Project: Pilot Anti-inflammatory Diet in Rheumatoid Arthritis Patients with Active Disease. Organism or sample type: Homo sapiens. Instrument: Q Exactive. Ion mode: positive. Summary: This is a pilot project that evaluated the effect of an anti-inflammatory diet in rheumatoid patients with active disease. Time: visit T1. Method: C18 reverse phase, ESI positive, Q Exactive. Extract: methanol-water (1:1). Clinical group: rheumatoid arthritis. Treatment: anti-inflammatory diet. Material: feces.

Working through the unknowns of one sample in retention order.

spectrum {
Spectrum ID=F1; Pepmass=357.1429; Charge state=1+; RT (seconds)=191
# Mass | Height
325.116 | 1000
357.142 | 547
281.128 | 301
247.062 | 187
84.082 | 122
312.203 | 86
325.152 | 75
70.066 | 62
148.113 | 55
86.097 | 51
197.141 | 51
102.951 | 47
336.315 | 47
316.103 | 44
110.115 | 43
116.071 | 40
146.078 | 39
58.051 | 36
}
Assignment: Assigned ions: 325.116 C16H18N2NaO4+, 281.128 C15H18N2NaO2+, 247.062 C13H11O5+, 148.113 C10H14N+, 84.082 C5H10N+, 70.066 C4H8N+. Ion formula probably C17H22N2NaO5+. (p = 0.70)

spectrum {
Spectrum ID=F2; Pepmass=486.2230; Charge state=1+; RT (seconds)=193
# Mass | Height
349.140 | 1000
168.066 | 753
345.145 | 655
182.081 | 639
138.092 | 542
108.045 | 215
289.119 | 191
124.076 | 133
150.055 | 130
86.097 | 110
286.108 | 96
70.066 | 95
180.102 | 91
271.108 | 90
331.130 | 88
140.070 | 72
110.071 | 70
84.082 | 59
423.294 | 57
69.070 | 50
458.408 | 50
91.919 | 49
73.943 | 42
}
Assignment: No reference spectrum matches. Formula candidates: C25H32N3O7+, score 0.18. By mass alone: 138.092 C8H12NO+, 124.076 C7H10NO+, 108.045 C6H6NO+, 86.097 C5H12N+, 70.066 C4H8N+.

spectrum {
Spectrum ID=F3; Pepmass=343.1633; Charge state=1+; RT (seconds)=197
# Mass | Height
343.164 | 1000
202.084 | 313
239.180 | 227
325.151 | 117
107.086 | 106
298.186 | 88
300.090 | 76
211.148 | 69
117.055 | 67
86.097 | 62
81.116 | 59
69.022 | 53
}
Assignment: Ion formula probably C17H24N2NaO4+.

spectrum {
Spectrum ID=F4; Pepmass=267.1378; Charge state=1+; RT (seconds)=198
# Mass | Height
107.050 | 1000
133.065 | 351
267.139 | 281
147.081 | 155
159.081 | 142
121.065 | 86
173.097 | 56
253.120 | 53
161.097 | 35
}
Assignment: Ion C18H19O2+, likely [M+H]+ of C18H18O2; structure open. (p = 0.78).
Chance of each structure for C18H18O2 [M+H]+: 4b,5,6,10b,11,12-hexahydrochrysene-2,8-diol, Oc1ccc2c(c1)CCC1c3ccc(O)cc3CCC21, p=0.08; Oc1ccc2c(c1)CCC1(C2)Cc2ccc(O)cc2C1, p=0.05; Oc1ccc2c(c1)CC1(CC2)Cc2ccc(O)cc2C1, p=0.04; none of these, p=0.83

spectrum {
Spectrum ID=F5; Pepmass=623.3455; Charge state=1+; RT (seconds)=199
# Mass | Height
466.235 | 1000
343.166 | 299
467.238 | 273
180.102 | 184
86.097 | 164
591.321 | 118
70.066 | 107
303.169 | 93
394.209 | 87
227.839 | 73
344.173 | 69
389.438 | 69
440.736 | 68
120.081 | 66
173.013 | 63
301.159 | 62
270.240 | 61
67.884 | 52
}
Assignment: Ion formula probably C34H47N4O7+. (p = 0.66)

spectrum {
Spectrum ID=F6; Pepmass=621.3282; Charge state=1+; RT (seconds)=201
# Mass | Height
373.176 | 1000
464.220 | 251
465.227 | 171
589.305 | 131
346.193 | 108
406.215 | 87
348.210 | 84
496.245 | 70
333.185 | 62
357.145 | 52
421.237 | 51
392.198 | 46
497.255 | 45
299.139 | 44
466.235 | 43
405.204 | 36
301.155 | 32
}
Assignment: Peaks explained: 589.305 C33H41N4O6+, 464.220 C26H30N3O5+, 373.176 C20H25N2O5+. Ion formula probably C34H45N4O7+. (p = 0.74)

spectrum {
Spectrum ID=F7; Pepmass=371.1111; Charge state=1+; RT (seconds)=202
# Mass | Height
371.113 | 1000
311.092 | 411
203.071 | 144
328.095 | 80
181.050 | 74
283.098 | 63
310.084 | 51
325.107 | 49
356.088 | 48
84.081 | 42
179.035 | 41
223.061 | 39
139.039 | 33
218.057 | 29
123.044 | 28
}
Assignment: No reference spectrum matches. No confident formula. Precursor loses CH2O2 to 325.107, C2H4O2 to 311.092. By mass alone: 139.039 C7H7O3+, 123.044 C7H7O2+, 84.081 C5H10N+.

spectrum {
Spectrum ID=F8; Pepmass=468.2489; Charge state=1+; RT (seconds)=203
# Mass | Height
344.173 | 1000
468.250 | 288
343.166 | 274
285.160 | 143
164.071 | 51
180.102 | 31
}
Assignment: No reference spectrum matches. Formula candidates: C26H34N3O5+, score 0.62. The first would be C26H33N3O5 as [M+H]+.

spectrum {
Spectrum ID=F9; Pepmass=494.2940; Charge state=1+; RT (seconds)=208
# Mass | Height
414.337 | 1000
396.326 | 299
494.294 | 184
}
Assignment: Ion formula probably C27H44NO5S+. (p = 0.74)

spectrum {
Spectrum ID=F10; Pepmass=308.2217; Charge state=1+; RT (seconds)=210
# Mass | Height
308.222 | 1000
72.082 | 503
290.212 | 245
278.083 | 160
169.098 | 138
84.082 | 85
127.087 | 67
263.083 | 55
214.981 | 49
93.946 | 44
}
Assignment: Fragment formulas: 290.212 C18H28NO2+, 84.082 C5H10N+, 72.082 C4H10N+. Ion formula probably C18H30NO3+. (p = 0.86)

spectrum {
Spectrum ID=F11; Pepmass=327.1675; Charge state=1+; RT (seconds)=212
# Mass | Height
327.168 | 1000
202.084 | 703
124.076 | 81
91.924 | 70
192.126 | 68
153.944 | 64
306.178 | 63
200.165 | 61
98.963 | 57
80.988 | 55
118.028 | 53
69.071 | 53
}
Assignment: Ion formula probably C17H24N2NaO3+. (p = 0.50)

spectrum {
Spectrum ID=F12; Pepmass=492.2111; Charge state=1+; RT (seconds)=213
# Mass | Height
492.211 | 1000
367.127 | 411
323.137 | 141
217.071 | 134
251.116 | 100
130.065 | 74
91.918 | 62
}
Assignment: [M+H]+ of C25H28F3N3O4; best candidate, uncertain: COc1cc2c(cc1C(=O)O)nc(Nc1ccc(OC(F)(F)F)cc1)n2C1CC(C)CC(C)(C)C1. A better scan would help confirm this. (p = 0.53).
Chance of each structure for C25H28F3N3O4 [M+H]+: COc1cc2c(cc1C(=O)O)nc(Nc1ccc(OC(F)(F)F)cc1)n2C1CC(C)CC(C)(C)C1, p=0.53; none of these, p=0.47

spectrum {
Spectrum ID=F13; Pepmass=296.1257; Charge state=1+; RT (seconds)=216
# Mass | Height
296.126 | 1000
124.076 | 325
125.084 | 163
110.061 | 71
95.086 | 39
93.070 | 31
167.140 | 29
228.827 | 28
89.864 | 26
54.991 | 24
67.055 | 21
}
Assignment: [M+Na]+ of C16H19NO3; best candidate, uncertain: O=C(C=CC=Cc1ccc(O)c(O)c1)N1CCCCC1. Another ion of the same compound would help confirm this. (p = 0.60)

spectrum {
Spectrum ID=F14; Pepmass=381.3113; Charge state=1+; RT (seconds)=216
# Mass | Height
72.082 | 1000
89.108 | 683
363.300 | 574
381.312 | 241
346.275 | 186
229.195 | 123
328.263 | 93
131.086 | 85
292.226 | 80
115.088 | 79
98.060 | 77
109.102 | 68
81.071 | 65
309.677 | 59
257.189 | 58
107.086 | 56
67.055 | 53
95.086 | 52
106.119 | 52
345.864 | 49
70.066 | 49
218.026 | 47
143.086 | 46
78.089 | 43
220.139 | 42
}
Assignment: Ion C22H41N2O3+, likely [M+H]+ of C22H40N2O3; structure open. (p = 0.81).
Chance of each structure for C22H40N2O3 [M+H]+: CCCCCC(O)C=CC1CCC(=O)C1CCCCC(=O)NCCCCN (in silico), p=0.11; none of these, p=0.89

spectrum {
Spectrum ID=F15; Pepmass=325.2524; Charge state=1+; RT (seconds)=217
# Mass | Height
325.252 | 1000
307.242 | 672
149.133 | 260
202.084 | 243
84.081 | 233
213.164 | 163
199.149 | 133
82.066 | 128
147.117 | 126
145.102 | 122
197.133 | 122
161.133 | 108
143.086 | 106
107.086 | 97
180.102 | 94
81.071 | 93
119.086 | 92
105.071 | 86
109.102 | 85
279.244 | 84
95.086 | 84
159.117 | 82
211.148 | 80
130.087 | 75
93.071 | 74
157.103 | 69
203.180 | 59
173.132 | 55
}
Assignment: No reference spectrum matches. No confident formula. Precursor loses H2O to 307.242. By mass alone: 149.133 C11H17+, 147.117 C11H15+, 145.102 C11H13+, 84.081 C5H10N+, 82.066 C5H8N+.

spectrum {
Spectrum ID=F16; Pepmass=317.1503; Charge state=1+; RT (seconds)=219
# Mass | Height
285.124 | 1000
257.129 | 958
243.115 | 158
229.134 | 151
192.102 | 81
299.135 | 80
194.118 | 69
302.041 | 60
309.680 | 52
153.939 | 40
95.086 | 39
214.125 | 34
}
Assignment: Ion C17H21N2O4+, likely [M+H]+ of C17H20N2O4; structure open. (p = 0.76)

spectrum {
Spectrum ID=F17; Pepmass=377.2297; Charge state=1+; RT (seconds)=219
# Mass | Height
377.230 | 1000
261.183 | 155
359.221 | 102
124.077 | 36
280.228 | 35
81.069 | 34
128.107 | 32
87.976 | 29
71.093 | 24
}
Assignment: Ion formula probably C20H34NaO5+. (p = 0.62).
Chance of each structure for C20H34O5 [M+Na]+: dinoprost, CCCCCC(O)C=CC1C(O)CC(O)C1CC=CCCCC(=O)O, p=0.33; none of these, p=0.67

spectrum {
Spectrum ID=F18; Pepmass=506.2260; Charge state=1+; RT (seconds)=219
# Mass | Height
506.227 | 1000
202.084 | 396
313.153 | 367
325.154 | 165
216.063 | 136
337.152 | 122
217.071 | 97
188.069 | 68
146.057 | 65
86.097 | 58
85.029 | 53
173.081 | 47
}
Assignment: Ion C26H33N3NaO6+, likely [M+Na]+ of C26H33N3O6; structure open. (p = 0.85)

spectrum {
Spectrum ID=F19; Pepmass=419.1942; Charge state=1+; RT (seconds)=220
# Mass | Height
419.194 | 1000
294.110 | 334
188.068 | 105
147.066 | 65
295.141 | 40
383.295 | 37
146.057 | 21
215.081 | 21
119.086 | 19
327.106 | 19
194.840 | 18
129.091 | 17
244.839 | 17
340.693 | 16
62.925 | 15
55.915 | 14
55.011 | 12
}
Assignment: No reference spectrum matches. No confident formula. By mass alone: 129.091 C7H13O2+, 119.086 C9H11+.
